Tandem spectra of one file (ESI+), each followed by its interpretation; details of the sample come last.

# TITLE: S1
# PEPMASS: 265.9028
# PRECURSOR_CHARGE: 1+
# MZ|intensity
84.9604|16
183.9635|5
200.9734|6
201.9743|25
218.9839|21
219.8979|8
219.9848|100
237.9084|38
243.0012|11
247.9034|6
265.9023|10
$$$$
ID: Reads as inorganic or metal-containing ion. Estimated probability 0.80. Elutes at 2.6 min.

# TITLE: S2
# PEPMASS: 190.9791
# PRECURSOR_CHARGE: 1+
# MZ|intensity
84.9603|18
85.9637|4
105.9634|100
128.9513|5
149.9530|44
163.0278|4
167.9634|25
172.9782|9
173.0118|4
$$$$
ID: Reads as inorganic or metal-containing ion. Estimated probability 0.80. Elutes at 2.7 min.

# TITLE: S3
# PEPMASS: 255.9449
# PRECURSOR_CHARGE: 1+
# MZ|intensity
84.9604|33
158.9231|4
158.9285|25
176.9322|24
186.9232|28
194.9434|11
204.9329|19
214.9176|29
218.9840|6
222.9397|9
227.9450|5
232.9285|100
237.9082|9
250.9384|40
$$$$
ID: Reads as inorganic or metal-containing ion. Estimated probability 0.80. Elutes at 2.6 min.

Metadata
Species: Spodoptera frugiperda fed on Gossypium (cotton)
Instrument: Q Exactive
Preparation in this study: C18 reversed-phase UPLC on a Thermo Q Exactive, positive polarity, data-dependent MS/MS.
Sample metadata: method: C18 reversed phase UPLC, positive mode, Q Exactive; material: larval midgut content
Data set: Massive Cotton pos gutcontent faeces
